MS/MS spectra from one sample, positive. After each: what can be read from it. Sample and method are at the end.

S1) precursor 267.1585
m/z 249.185   100 | 95.085   73 [C7H11+] | 123.080   72 | 137.096   71 [C9H13O+] | 267.158   71 [precursor] | 85.065   65 [C5H9O+] | 209.117   63 [C12H17O3+ (loss of C3H6O)] | 81.070   57 [C6H9+] | 67.054   50 [C5H7+] | 107.085   49 [C8H11+] | 109.065   47 [C7H9O+] | 93.070   47 [C7H9+] | 57.070   46 [C4H9+] | 249.148   42 [C15H21O3+ (loss of H2O)] | 125.096   41 | 119.085   40 [C9H11+] | 147.117   37 [C11H15+] | 95.049   37 [C6H7O+] | 99.080   37 [C6H11O+] | 121.101   36 | 81.034   36 [C5H5O+] | 151.111   35 [C10H15O+] | 163.112   35 [C11H15O+] | 99.044   35 [C5H7O2+] | 189.127   34 [C13H17O+ (loss of C2H6O3)] | 105.070   33 [C8H9+] | 133.101   32 [C10H13+] | 149.096   32 [C10H13O+]
Interpretation: Ion formula C15H23O4+; adduct and structure open. Estimated probability 1.00. RT 315 s.
Chance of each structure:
Dihydroartemisinin, CC1CCC2C(C)C(O)OC3OC4(C)CCC1C32OO4 as [M+H-H2O]+ (6%)
CC1=COC2OC3(C)CCC4C(C)CCC1C24OO3 as [M+H]+ (4%)
not listed (90%)

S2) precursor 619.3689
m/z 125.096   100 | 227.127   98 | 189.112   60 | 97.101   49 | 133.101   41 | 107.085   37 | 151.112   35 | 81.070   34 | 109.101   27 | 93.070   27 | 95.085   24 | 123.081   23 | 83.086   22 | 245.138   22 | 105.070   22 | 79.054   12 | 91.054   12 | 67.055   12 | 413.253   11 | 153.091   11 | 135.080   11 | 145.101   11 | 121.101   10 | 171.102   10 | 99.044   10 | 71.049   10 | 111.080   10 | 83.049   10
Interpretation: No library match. Ranked ion formulas (unconfirmed): C31H55O12+, score 0.27; C32H51N4O8+, score 0.10. Small ions: 171.102 C9H15O3+, 153.091 C9H13O2+, 151.112 C10H15O+, 145.101 C11H13+, 133.101 C10H13+, 111.080 C7H11O+, 109.101 C8H13+, 107.085 C8H11+, 105.070 C8H9+, 99.044 C5H7O2+, 97.101 C7H13+, 95.085 C7H11+, 93.070 C7H9+, 91.054 C7H7+, 83.086 C6H11+, 83.049 C5H7O+, 81.070 C6H9+, 79.054 C6H7+, 71.049 C4H7O+, 67.055 C5H7+. RT 317 s.

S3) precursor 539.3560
m/z 125.096   100 | 97.101   69 [C7H13+] | 227.127   63 [C12H19O4+] | 107.085   55 [C8H11+] | 67.055   48 [C5H7+] | 81.070   46 [C6H9+] | 93.070   45 [C7H9+] | 83.086   44 [C6H11+] | 95.085   44 [C7H11+] | 189.112   39 [C9H17O4+] | 127.112   37 [C8H15O+] | 109.101   36 [C8H13+] | 121.101   34 | 109.065   34 [C7H9O+] | 123.080   33 | 79.054   31 [C6H7+] | 95.049   31 [C6H7O+] | 119.085   31 [C9H11+] | 69.070   31 [C5H9+] | 149.096   29 [C10H13O+] | 97.065   27 [C6H9O+] | 105.070   27 [C8H9+] | 59.049   27 [C3H7O+] | 83.049   25 [C5H7O+] | 99.080   25 [C6H11O+] | 125.059   25 [C7H9O2+] | 163.112   24 [C11H15O+] | 55.055   16 [C4H7+]
Interpretation: Best ion formula, uncertain: C30H51O8+. Estimated probability 0.88. RT 317 s.

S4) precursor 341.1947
m/z 125.096   100 | 71.086   80 [C5H11+] | 99.080   72 [C6H11O+] | 107.085   70 [C8H11+] | 97.101   67 [C7H13+] | 81.070   58 [C6H9+] | 95.085   57 [C7H11+] | 83.086   40 [C6H11+] | 189.112   39 [C9H17O4+] | 67.054   38 [C5H7+] | 133.101   35 [C10H13+] | 93.070   34 [C7H9+] | 153.091   32 [C9H13O2+] | 135.080   30 | 109.101   29 [C8H13+] | 79.054   28 [C6H7+] | 119.085   25 [C9H11+] | 161.096   23 [C11H13O+] | 149.096   23 [C10H13O+] | 85.065   23 [C5H9O+] | 105.070   23 [C8H9+] | 99.044   23 [C5H7O2+] | 55.055   23 [C4H7+] | 123.080   22 | 109.065   22 [C7H9O+] | 171.102   21 [C9H15O3+] | 111.080   20 [C7H11O+] | 111.044   14 [C6H7O2+]
Interpretation: Ion formula C18H29O6+; adduct and structure open. A better scan would help confirm this. Estimated probability 0.91. RT 317 s.

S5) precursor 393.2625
m/z 205.122   100 [C13H17O2+] | 223.132   82 [C13H19O3+] | 99.044   75 [C5H7O2+] | 125.096   47 | 109.065   39 [C7H9O+] | 163.111   36 [C11H15O+] | 183.138   36 [C11H19O2+] | 95.086   35 [C7H11+] | 81.070   34 [C6H9+] | 123.080   33 | 93.070   33 [C7H9+] | 107.085   27 [C8H11+] | 375.253   27 [C23H35O4+ (loss of H2O)] | 121.101   25 | 147.117   24 [C11H15+] | 71.049   24 [C4H7O+] | 165.127   23 [C11H17O+] | 125.059   23 [C7H9O2+] | 105.070   22 [C8H9+] | 135.080   22 | 69.034   22 [C4H5O+] | 165.091   22 [C10H13O2+] | 97.065   22 [C6H9O+] | 95.049   21 [C6H7O+] | 111.080   21 [C7H11O+] | 149.096   21 [C10H13O+] | 121.065   21 [C8H9O+] | 147.080   19 [C10H11O+]
Interpretation: Ion formula C23H37O5+; adduct and structure open. A better scan would help confirm this. Estimated probability 0.96. RT 319 s.

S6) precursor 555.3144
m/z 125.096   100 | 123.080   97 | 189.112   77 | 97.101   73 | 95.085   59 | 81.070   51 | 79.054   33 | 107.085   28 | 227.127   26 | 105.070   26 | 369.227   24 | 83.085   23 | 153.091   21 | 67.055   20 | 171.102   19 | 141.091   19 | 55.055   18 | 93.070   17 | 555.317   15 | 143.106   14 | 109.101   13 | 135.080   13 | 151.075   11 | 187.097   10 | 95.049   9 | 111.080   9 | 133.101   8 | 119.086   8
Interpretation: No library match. Ranked ion formulas (unconfirmed): C29H47O10+, score 0.53. If C29H47O10+: assigned ions: 369.227 C20H33O6+, 227.127 C12H19O4+, 189.112 C9H17O4+, 187.097 C9H15O4+, 171.102 C9H15O3+, 153.091 C9H13O2+, 151.075 C9H11O2+, 143.106 C8H15O2+, 141.091 C8H13O2+, 133.101 C10H13+, 119.086 C9H11+, 111.080 C7H11O+, 109.101 C8H13+, 107.085 C8H11+, 105.070 C8H9+, 97.101 C7H13+, 95.085 C7H11+, 95.049 C6H7O+, 93.070 C7H9+, 83.085 C6H11+, 81.070 C6H9+, 79.054 C6H7+, 67.055 C5H7+, 55.055 C4H7+. RT 319 s.

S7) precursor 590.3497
m/z 123.080   100 | 125.096   92 | 227.128   77 [C12H19O4+] | 189.112   74 [C9H17O4+] | 97.101   64 [C7H13+] | 81.070   42 [C6H9+] | 369.228   42 [C20H33O6+] | 95.086   40 [C7H11+] | 413.216   36 [C21H33O8+] | 107.085   33 [C8H11+] | 137.059   31 [C8H9O2+] | 141.091   30 [C8H13O2+] | 79.054   25 [C6H7+] | 109.065   22 [C7H9O+] | 121.101   21 | 67.055   21 [C5H7+] | 83.086   21 [C6H11+] | 93.070   21 [C7H9+] | 135.080   20 | 99.044   20 [C5H7O2+] | 151.075   19 [C9H11O2+] | 245.138   18 [C12H21O5+] | 385.220   12 | 143.107   12 [C8H15O2+] | 555.317   11 [C29H47O10+ (loss of H2O + NH3)] | 111.080   11 [C7H11O+] | 109.101   11 [C8H13+] | 161.096   11 [C11H13O+]
Interpretation: Best ion formula, uncertain: C29H52NO11+. Estimated probability 0.67. RT 320 s.

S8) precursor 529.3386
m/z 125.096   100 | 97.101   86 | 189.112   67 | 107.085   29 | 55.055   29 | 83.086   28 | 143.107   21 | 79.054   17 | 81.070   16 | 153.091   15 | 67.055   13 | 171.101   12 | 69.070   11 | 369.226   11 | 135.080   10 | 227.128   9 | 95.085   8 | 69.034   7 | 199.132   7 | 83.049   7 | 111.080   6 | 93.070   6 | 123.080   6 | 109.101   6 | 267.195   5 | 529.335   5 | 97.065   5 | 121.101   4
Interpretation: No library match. No formula scored well. Small ions: 171.101 C9H15O3+, 143.107 C8H15O2+, 111.080 C7H11O+, 109.101 C8H13+, 107.085 C8H11+, 97.101 C7H13+, 95.085 C7H11+, 93.070 C7H9+, 83.086 C6H11+, 83.049 C5H7O+, 81.070 C6H9+, 79.054 C6H7+, 69.070 C5H9+, 69.034 C4H5O+, 67.055 C5H7+, 55.055 C4H7+. RT 321 s.

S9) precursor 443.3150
m/z 107.085   100 [C8H11+] | 125.096   60 | 109.101   56 [C8H13+] | 95.085   53 [C7H11+] | 127.112   52 [C8H15O+] | 81.070   52 [C6H9+] | 121.101   50 | 93.070   48 [C7H9+] | 149.096   47 [C10H13O+] | 163.112   45 [C11H15O+] | 71.049   44 [C4H7O+] | 133.101   38 [C10H13+] | 99.044   38 [C5H7O2+] | 97.101   36 [C7H13+] | 123.080   35 | 147.117   34 [C11H15+] | 67.054   34 [C5H7+] | 135.081   32 | 55.055   30 [C4H7+] | 425.304   29 [C28H41O3+ (loss of H2O)] | 153.091   29 [C9H13O2+] | 135.117   29 [C10H15+] | 83.086   28 [C6H11+] | 161.096   28 [C11H13O+] | 69.070   28 [C5H9+] | 109.064   27 [C7H9O+] | 145.101   27 [C11H13+] | 175.112   27 [C12H15O+]
Interpretation: Ion formula C28H43O4+; adduct and structure open. A better scan would help confirm this. Estimated probability 0.95. RT 322 s.

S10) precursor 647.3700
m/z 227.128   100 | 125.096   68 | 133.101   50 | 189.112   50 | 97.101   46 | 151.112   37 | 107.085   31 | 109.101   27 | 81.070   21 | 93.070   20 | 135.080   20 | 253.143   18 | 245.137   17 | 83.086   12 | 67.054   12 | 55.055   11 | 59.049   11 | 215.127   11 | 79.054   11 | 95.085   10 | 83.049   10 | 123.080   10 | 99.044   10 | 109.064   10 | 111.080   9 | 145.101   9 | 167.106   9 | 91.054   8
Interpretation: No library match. No formula scored well. Small ions: 151.112 C10H15O+, 145.101 C11H13+, 133.101 C10H13+, 111.080 C7H11O+, 109.101 C8H13+, 109.064 C7H9O+, 107.085 C8H11+, 99.044 C5H7O2+, 97.101 C7H13+, 95.085 C7H11+, 93.070 C7H9+, 91.054 C7H7+, 83.086 C6H11+, 83.049 C5H7O+, 81.070 C6H9+, 79.054 C6H7+, 67.054 C5H7+, 59.049 C3H7O+, 55.055 C4H7+. RT 324 s.

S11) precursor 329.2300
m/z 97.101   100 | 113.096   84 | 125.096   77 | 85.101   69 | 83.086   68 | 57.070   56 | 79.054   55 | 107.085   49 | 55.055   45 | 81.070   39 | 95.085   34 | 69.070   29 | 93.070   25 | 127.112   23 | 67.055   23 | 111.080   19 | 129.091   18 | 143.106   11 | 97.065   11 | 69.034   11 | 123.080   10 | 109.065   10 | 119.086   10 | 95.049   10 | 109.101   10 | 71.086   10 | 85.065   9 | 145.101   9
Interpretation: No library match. No formula scored well. Small ions: 145.101 C11H13+, 143.106 C8H15O2+, 129.091 C7H13O2+, 127.112 C8H15O+, 119.086 C9H11+, 113.096 C7H13O+, 111.080 C7H11O+, 109.101 C8H13+, 109.065 C7H9O+, 107.085 C8H11+, 97.101 C7H13+, 97.065 C6H9O+, 95.085 C7H11+, 95.049 C6H7O+, 93.070 C7H9+, 85.101 C6H13+, 85.065 C5H9O+, 83.086 C6H11+, 81.070 C6H9+, 79.054 C6H7+, 71.086 C5H11+, 69.070 C5H9+, 69.034 C4H5O+, 67.055 C5H7+, 57.070 C4H9+, 55.055 C4H7+. RT 325 s.

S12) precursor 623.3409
m/z 209.078   100 | 227.127   56 [C12H19O4+] | 125.096   49 | 97.101   41 [C7H13+] | 189.112   30 [C9H17O4+] | 211.094   28 | 435.197   24 | 163.111   22 [C11H15O+] | 437.215   21 | 107.085   21 [C8H11+] | 123.080   20 | 81.070   18 [C6H9+] | 67.054   14 [C5H7+] | 135.117   14 [C10H15+] | 153.091   12 [C9H13O2+] | 83.085   12 [C6H11+] | 79.054   11 [C6H7+] | 93.070   11 [C7H9+] | 95.086   11 [C7H11+] | 109.101   10 [C8H13+] | 55.055   10 [C4H7+] | 173.096   8 [C12H13O+] | 145.101   8 [C11H13+] | 107.049   8 [C7H7O+] | 121.101   7 | 171.101   7 [C9H15O3+] | 69.070   6 [C5H9+] | 135.081   6
Interpretation: C33H51O11+; most likely C33H50O11 as [M+H]+. No structure assigned. A better scan would help confirm this. Estimated probability 0.87. RT 326 s.
Chance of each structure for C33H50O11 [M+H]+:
CC1C2C(CC3C4CCC5CC(OC6OC(C(=O)O)C(O)C(O)C6O)CCC5(C)C4CCC32C)OC12CCC(C(=O)O)CO2 (in silico) (11%)
not listed (89%)

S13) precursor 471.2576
m/z 125.096   100 | 97.101   76 [C7H13+] | 163.112   61 [C11H15O+] | 121.101   61 | 107.085   59 [C8H11+] | 227.127   50 [C12H19O4+] | 109.101   47 [C8H13+] | 81.070   42 [C6H9+] | 245.138   41 [C12H21O5+] | 95.085   41 [C7H11+] | 189.112   37 [C9H17O4+] | 135.117   37 [C10H15+] | 93.070   37 [C7H9+] | 127.112   35 [C8H15O+] | 145.101   32 [C11H13+] | 149.096   31 [C10H13O+] | 79.054   28 [C6H7+] | 471.260   28 [precursor] | 109.065   28 [C7H9O+] | 55.055   27 [C4H7+] | 67.055   27 [C5H7+] | 83.086   26 [C6H11+] | 135.080   26 | 111.080   25 [C7H11O+] | 139.111   22 [C9H15O+] | 71.049   22 [C4H7O+] | 131.085   22 [C10H11+] | 123.080   21
Interpretation: C24H39O9+; most likely C24H38O9 as [M+H]+. No structure assigned. Estimated probability 0.79. RT 328 s.

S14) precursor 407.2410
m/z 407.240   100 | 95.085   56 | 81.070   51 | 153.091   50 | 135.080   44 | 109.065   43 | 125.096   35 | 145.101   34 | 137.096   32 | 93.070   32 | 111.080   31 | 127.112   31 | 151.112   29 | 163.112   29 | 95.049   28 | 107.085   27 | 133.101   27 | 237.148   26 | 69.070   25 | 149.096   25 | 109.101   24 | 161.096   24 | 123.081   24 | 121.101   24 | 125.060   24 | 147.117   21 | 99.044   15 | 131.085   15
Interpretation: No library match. Ranked ion formulas (unconfirmed): C23H35O6+, score 0.48. Small ions: 163.112 C11H15O+, 151.112 C10H15O+, 149.096 C10H13O+, 145.101 C11H13+, 137.096 C9H13O+, 133.101 C10H13+, 131.085 C10H11+, 127.112 C8H15O+, 125.060 C7H9O2+, 111.080 C7H11O+, 109.101 C8H13+, 109.065 C7H9O+, 107.085 C8H11+, 99.044 C5H7O2+, 95.085 C7H11+, 95.049 C6H7O+, 93.070 C7H9+, 81.070 C6H9+, 69.070 C5H9+. RT 330 s.

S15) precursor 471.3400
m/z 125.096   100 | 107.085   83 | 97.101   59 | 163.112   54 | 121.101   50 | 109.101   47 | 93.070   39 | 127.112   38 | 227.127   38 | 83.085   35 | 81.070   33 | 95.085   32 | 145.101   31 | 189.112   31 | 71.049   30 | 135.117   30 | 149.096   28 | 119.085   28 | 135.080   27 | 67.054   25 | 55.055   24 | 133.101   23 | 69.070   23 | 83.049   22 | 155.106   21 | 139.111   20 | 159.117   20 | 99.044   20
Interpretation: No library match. No formula scored well. Small ions: 163.112 C11H15O+, 159.117 C12H15+, 155.106 C9H15O2+, 149.096 C10H13O+, 145.101 C11H13+, 139.111 C9H15O+, 135.117 C10H15+, 133.101 C10H13+, 127.112 C8H15O+, 119.085 C9H11+, 109.101 C8H13+, 107.085 C8H11+, 99.044 C5H7O2+, 97.101 C7H13+, 95.085 C7H11+, 93.070 C7H9+, 83.085 C6H11+, 83.049 C5H7O+, 81.070 C6H9+, 71.049 C4H7O+, 69.070 C5H9+, 67.054 C5H7+, 55.055 C4H7+. RT 332 s.

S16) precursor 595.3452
m/z 125.096   100 | 595.347   69 [precursor] | 189.113   63 [C9H17O4+] | 227.128   63 [C12H19O4+] | 107.085   56 [C8H11+] | 97.101   56 [C7H13+] | 81.070   37 [C6H9+] | 95.085   33 [C7H11+] | 163.112   33 [C11H15O+] | 93.070   32 [C7H9+] | 123.080   31 | 83.086   30 [C6H11+] | 55.055   29 [C4H7+] | 153.091   29 [C9H13O2+] | 181.122   28 [C11H17O2+] | 67.054   27 [C5H7+] | 79.054   27 [C6H7+] | 109.101   24 [C8H13+] | 135.081   23 | 149.096   23 [C10H13O+] | 121.101   22 | 209.117   13 [C12H17O3+] | 135.117   13 [C10H15+] | 83.049   13 [C5H7O+] | 111.080   12 [C7H11O+] | 59.050   12 [C3H7O+] | 121.064   12 [C8H9O+] | 119.085   12 [C9H11+]
Interpretation: C32H51O10+; most likely C32H50O10 as [M+H]+. No structure assigned. Estimated probability 0.72. RT 333 s.

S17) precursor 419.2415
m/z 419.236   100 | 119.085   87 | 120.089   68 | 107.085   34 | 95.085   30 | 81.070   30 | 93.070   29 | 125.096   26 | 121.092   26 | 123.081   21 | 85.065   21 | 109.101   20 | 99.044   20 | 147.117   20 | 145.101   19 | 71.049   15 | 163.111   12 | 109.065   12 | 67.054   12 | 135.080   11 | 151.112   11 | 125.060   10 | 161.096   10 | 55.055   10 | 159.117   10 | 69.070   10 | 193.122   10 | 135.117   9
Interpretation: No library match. No formula scored well. Small ions: 159.117 C12H15+, 151.112 C10H15O+, 147.117 C11H15+, 145.101 C11H13+, 135.117 C10H15+, 125.060 C7H9O2+, 119.085 C9H11+, 109.101 C8H13+, 109.065 C7H9O+, 107.085 C8H11+, 99.044 C5H7O2+, 95.085 C7H11+, 93.070 C7H9+, 85.065 C5H9O+, 81.070 C6H9+, 71.049 C4H7O+, 69.070 C5H9+, 67.054 C5H7+, 55.055 C4H7+. RT 333 s.

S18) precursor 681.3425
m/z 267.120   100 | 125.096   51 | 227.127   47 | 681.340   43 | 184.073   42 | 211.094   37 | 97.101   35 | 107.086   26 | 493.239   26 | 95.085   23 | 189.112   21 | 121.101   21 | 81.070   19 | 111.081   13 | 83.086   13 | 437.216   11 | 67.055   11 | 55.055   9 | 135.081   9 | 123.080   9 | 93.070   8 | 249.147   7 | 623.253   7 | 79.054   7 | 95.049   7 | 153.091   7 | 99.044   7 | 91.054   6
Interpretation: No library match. Ranked ion formulas (unconfirmed): C37H54NaO8S+, score 0.09. Small ions: 153.091 C9H13O2+, 111.081 C7H11O+, 107.086 C8H11+, 99.044 C5H7O2+, 97.101 C7H13+, 95.085 C7H11+, 95.049 C6H7O+, 93.070 C7H9+, 91.054 C7H7+, 83.086 C6H11+, 81.070 C6H9+, 79.054 C6H7+, 67.055 C5H7+. RT 335 s.

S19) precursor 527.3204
m/z 95.085   100 [C7H11+] | 125.096   93 | 97.101   56 [C7H13+] | 107.085   50 [C8H11+] | 109.101   47 [C8H13+] | 81.070   42 [C6H9+] | 189.112   41 [C9H17O4+] | 83.086   36 [C6H11+] | 123.081   35 | 67.054   31 [C5H7+] | 79.054   30 [C6H7+] | 121.101   25 | 227.128   25 [C12H19O4+] | 153.090   24 [C9H13O2+] | 93.070   24 [C7H9+] | 163.111   24 [C11H15O+] | 59.050   24 [C3H7O+] | 55.055   23 [C4H7+] | 97.065   22 [C6H9O+] | 165.091   21 [C10H13O2+] | 119.085   21 [C9H11+] | 109.065   20 [C7H9O+] | 149.096   20 [C10H13O+] | 95.049   20 [C6H7O+] | 111.081   19 [C7H11O+] | 135.080   19 | 99.080   19 [C6H11O+] | 133.101   17 [C10H13+]
Interpretation: Best ion formula, uncertain: C28H47O9+. Another ion of the same compound would help confirm this. Estimated probability 0.54. RT 339 s.

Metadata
Source: Homo sapiens
Instrument: Q Exactive
Material: stool
Time: visit 1
Method: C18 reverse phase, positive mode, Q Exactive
Extract: ethanol-water (9:1)
Treatment: sleep restriction/sleep loss
Data set: ONR Primary - Stool
Keywords: metabolomics, GNPS, Humans, Sleep
